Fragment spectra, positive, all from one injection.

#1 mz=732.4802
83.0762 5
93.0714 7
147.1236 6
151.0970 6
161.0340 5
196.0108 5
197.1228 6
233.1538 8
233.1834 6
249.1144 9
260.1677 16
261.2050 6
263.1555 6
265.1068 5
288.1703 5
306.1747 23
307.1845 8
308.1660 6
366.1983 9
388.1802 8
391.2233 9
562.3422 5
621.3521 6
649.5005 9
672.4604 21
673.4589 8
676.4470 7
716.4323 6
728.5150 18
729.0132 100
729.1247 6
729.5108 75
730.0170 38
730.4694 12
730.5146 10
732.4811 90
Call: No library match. No confident formula. Precursor loses C2H4O2 to 672.4604. Small ions: 147.1236 C5H15N4O+, 93.0714 C7H9+. Retention 559 s.

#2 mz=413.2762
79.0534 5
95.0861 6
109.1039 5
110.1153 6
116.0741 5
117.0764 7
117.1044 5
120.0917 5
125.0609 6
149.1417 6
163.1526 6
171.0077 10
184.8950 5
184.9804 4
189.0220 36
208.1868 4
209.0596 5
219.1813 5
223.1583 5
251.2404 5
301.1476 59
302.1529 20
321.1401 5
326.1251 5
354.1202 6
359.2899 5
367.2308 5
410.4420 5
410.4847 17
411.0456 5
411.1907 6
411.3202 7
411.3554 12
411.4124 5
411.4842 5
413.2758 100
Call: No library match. No confident formula. Small ions: 149.1417 C5H17N4O+, 95.0861 C7H11+. Retention 569 s.

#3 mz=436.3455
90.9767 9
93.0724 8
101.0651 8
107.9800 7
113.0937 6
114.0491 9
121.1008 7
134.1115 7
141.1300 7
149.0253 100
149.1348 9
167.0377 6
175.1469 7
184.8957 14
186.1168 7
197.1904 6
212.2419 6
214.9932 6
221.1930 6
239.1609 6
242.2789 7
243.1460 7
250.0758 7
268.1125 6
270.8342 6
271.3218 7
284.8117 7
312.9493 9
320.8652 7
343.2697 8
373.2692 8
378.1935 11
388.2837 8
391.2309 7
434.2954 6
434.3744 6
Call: Tentative composition C26H46NO4+. A better scan would help confirm this. Retention 572 s.

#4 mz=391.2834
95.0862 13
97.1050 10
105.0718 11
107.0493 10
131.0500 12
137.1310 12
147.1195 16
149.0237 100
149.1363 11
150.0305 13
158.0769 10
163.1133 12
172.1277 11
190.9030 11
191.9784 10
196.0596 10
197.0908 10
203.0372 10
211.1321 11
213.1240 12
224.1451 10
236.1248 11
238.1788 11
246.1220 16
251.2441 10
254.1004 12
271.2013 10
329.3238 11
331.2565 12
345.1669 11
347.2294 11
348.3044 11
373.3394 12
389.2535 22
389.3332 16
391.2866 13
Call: Tentative composition C24H39O4+. Some main peaks are unassigned, so the spectrum may be mixed. Retention 588 s.

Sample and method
Source given for the study: environmental samples
MS platform: maXis
Preparation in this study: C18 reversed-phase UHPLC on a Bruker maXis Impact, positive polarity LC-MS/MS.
Material: bacterial isolate
Setting: cave
Data set: Cave Bacteria Metabolic Profiling
Keywords: Cave Bacteria
